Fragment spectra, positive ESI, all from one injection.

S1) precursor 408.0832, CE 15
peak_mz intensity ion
230.0335 0.223
232.0315 0.139
258.0323 0.486 C14H9ClNO2+
259.0368 0.134
260.0258 0.164
286.0254 1.000 C15H9ClNO3+
287.0288 0.177
288.0234 0.313
304.0324 0.158
304.0388 0.130 C15H11ClNO4+
Assignment: [M+H]+ of C19H18ClNO7; a weak lead is CCOC(=O)c1c(COCC(=O)O)nc(C)c(C(=O)O)c1-c1ccccc1Cl or something close to it. Class: Benzene and substituted derivatives. Observed at 5.1 min.
Chance of each structure for C19H18ClNO7 [M+H]+: CCOC(=O)c1c(COCC(=O)O)nc(C)c(C(=O)O)c1-c1ccccc1Cl (30%); something else (70%)

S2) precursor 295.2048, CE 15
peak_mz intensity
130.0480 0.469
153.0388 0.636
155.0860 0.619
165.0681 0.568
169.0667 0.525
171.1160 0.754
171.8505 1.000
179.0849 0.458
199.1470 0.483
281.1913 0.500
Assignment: Best ion formula, uncertain: C21H27O+. May be an in-source fragment. Some main peaks are unassigned, so the spectrum may be mixed. Observed at 6.3 min.

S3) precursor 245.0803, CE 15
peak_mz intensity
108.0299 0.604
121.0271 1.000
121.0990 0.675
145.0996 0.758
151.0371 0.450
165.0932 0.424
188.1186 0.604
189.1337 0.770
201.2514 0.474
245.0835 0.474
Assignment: Best ion formula, uncertain: C14H13O4+. Some main peaks are unassigned, so the spectrum may be mixed. Observed at 6.4 min.

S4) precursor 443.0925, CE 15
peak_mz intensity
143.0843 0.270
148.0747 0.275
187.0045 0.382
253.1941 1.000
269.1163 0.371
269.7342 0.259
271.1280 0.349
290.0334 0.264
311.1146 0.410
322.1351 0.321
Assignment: No confident formula. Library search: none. Observed at 6.4 min.

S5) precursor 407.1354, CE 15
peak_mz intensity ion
105.0693 1.000 C8H9+
119.0857 0.504 C9H11+
173.1292 0.438 C8H17N2O2+
191.1053 0.421 C12H15O2+
233.1324 0.463
258.0291 0.421
286.0250 0.992
287.0790 0.421 C12H16ClN2O4+
288.0309 0.579
352.1426 0.636
Assignment: Likely Amlodipine metabolite M9, CCOC(=O)c1c(COCCN)nc(C)c(C(=O)OC)c1-c1ccccc1Cl (C20H23ClN2O5, [M+H]+). Class: Pyridines and derivatives. This scan alone may not settle the call. Observed at 6.4 min.
Chance of each structure for C20H23ClN2O5 [M+H]+: Amlodipine metabolite M9, CCOC(=O)c1c(COCCN)nc(C)c(C(=O)OC)c1-c1ccccc1Cl (85%); something else (15%)

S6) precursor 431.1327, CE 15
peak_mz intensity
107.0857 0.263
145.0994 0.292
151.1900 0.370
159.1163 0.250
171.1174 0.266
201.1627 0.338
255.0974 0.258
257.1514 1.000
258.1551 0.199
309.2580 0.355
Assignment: Small ions: 171.1174 C13H15+, 107.0857 C8H11+. No confident formula. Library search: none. Observed at 6.7 min.

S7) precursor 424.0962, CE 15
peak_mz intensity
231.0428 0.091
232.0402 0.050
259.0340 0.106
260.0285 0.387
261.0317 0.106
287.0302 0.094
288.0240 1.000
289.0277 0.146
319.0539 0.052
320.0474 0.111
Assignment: Best ion formula, uncertain: C20H21ClNO7+. The selected precursor is its M+2 isotope peak. Observed at 7.3 min.

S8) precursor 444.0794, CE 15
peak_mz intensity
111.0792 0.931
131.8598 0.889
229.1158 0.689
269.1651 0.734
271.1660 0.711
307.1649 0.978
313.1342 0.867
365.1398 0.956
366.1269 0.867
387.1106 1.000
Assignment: Best ion formula, uncertain: C20H20ClNNaO7+. Another ion of the same compound would help confirm this. Some main peaks are unassigned, so the spectrum may be mixed. Observed at 7.3 min.

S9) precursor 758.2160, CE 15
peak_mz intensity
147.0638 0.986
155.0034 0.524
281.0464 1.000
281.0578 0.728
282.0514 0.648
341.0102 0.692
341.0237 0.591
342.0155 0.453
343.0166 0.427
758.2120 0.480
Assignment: Reads as siloxane background ion. This scan alone may not settle the call. Observed at 12.8 min.

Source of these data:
Mass spectrometer: Waters SYNAPT G2-S
